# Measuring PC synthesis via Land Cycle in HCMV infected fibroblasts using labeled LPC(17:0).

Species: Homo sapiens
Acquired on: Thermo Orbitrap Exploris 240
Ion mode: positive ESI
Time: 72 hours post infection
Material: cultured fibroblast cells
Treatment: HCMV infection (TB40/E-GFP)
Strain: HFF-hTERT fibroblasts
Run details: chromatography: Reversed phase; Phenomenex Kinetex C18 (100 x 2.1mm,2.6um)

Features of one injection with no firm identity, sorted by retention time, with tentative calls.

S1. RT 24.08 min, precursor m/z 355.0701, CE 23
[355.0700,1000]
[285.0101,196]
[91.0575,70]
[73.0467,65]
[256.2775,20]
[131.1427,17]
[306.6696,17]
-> Reads as siloxane background ion. Confidence 0.95.

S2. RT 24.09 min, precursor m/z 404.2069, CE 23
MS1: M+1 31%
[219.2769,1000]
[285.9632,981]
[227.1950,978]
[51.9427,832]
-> Ion formula probably C22H30NO6+. This scan alone may not settle the call. Much of the strong signal is not assigned to this ion.

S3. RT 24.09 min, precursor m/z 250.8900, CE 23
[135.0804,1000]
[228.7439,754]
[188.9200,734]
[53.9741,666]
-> Reads as inorganic or metal-containing ion. Confidence 0.65.

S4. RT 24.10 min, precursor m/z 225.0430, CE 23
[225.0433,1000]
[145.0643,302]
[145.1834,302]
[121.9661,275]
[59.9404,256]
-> Ion formula probably C7H13O6S+. Possibly formed in the source.

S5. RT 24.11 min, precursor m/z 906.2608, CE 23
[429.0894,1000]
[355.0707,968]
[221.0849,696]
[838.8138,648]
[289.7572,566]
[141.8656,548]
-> Reads as siloxane background ion. This scan alone may not settle the call. Confidence 0.93.

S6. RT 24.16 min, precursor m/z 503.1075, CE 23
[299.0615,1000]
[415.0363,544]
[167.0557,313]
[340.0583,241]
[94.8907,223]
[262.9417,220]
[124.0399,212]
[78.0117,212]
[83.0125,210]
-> Reads as siloxane background ion. This scan alone may not settle the call. Confidence 0.93.

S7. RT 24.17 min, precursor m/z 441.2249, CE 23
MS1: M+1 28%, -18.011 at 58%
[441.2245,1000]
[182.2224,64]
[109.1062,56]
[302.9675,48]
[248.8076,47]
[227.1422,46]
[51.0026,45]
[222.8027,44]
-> Ion formula probably C24H34NaO6+. This scan alone may not settle the call.

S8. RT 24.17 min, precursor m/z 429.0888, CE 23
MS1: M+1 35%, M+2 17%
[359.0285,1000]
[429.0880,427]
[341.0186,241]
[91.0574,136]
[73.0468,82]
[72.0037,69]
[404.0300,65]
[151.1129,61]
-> Reads as siloxane background ion. Confidence 0.95.

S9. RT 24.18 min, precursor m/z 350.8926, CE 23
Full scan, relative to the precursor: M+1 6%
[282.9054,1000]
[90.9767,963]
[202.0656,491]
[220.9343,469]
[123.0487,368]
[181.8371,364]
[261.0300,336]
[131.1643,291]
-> Reads as inorganic or metal-containing ion. This scan alone may not settle the call. Confidence 0.78.

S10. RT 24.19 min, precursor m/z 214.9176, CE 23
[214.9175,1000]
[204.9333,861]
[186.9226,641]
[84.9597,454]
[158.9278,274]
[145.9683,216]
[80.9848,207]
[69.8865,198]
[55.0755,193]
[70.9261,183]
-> Reads as inorganic or metal-containing ion. Confidence 0.80.

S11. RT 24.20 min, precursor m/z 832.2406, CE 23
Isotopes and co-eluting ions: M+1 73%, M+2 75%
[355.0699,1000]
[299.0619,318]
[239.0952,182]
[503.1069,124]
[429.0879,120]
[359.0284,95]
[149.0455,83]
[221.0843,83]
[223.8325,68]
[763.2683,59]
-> Reads as siloxane background ion. Confidence 0.95.

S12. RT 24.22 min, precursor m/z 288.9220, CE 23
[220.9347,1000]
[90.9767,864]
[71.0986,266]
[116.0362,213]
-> Reads as inorganic or metal-containing ion. Confidence 0.65.

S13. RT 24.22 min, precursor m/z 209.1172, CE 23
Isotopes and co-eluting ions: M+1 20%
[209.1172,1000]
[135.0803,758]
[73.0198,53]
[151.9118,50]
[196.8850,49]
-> C12H17O3+; most likely C12H16O3 as [M+H]+. No structure assigned. Confidence 0.72.
Peak formulas, by exact mass: m/z 135.0803 C9H11O+ (loss of C3H6O2); m/z 209.1172 C12H17O3+ (precursor)

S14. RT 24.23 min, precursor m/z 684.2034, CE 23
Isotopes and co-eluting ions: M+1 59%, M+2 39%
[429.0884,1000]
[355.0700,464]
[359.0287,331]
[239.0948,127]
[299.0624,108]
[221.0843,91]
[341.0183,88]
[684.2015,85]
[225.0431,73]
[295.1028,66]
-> Reads as siloxane background ion. Confidence 0.95.

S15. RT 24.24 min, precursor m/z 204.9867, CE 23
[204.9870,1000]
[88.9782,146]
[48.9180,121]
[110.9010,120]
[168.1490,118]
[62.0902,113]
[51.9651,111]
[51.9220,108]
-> Reads as inorganic or metal-containing ion. Confidence 0.65.

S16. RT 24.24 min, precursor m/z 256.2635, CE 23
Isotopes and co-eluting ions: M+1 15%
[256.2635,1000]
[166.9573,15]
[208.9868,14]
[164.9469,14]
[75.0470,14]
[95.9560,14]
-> Ion formula probably C16H34NO+.

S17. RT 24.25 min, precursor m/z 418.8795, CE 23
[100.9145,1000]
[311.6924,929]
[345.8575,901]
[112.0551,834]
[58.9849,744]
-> Reads as inorganic or metal-containing ion. Confidence 0.65. The spectrum may be mixed.

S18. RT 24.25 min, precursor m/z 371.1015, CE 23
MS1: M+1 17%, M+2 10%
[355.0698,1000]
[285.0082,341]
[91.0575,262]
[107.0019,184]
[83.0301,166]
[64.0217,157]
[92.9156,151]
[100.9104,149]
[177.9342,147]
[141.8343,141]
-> Reads as siloxane background ion. This scan alone may not settle the call. Confidence 0.93.

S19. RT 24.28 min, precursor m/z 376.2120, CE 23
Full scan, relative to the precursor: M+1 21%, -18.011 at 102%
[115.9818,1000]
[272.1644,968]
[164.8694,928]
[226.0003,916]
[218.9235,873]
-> Ion formula probably C21H30NO5+. Another ion of the same compound would help confirm this. Much of the strong signal is not assigned to this ion.

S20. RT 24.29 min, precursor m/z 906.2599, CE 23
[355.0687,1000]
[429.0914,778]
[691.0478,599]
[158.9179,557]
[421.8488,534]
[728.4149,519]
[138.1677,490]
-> Reads as siloxane background ion. This scan alone may not settle the call. Confidence 0.93.

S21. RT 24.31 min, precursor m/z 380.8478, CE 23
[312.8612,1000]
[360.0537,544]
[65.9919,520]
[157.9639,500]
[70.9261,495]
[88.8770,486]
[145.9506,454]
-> Reads as inorganic or metal-containing ion. Confidence 0.65. The spectrum may be mixed.

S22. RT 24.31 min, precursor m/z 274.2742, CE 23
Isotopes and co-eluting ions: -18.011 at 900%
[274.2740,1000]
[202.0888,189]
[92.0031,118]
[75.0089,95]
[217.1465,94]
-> Ion formula probably C16H36NO2+.

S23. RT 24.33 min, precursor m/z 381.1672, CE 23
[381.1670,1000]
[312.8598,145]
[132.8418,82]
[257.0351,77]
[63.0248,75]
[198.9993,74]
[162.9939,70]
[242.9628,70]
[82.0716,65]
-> Ion formula probably C21H26NaO5+. The spectrum may be mixed.

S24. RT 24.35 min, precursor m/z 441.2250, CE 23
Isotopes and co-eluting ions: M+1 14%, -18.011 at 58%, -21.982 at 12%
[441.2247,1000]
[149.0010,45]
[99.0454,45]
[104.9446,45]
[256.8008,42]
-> Ion formula probably C24H34NaO6+. This scan alone may not settle the call.

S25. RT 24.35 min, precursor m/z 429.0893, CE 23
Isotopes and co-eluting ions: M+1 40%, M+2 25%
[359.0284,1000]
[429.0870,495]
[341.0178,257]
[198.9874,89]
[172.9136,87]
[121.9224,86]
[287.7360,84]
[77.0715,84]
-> Reads as siloxane background ion. This scan alone may not settle the call. Confidence 0.93.

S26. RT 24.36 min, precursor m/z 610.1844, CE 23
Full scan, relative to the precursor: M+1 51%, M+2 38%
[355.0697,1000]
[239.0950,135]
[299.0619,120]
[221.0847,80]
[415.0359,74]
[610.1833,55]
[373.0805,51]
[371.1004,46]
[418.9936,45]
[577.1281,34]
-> Reads as siloxane background ion. Confidence 0.95.

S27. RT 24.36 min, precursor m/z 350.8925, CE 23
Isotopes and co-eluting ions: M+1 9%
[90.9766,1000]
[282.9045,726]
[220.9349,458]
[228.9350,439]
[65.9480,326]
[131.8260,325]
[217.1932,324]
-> Reads as inorganic or metal-containing ion. Confidence 0.65.

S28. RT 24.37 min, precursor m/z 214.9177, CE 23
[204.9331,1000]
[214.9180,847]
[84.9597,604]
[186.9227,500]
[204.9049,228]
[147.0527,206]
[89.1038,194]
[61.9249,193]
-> Reads as inorganic or metal-containing ion. Confidence 0.80.

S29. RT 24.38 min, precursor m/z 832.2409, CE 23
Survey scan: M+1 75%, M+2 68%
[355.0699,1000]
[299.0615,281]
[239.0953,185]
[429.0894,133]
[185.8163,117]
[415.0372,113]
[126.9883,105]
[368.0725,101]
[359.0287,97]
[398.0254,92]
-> Reads as siloxane background ion. This scan alone may not settle the call. Confidence 0.93.

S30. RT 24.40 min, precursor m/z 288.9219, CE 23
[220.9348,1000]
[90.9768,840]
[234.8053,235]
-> Reads as inorganic or metal-containing ion. This scan alone may not settle the call. Confidence 0.78.

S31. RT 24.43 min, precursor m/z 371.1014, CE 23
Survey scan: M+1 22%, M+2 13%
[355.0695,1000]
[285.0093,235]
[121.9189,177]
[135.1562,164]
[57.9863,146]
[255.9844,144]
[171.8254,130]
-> Reads as siloxane background ion. This scan alone may not settle the call. Confidence 0.93.

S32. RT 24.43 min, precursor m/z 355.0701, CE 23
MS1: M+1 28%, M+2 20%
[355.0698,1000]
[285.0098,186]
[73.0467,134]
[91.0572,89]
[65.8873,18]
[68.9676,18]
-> Reads as siloxane background ion. Confidence 0.95.

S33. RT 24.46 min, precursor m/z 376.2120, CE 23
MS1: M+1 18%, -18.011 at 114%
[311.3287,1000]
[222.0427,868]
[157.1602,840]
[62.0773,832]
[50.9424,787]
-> Ion formula probably C21H30NO5+. Another ion of the same compound would help confirm this. Much of the strong signal is not assigned to this ion.

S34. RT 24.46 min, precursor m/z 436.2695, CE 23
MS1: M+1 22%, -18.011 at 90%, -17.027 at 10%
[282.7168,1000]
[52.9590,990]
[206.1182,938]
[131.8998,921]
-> Ion formula probably C24H38NO6+. Much of the strong signal is not assigned to this ion.
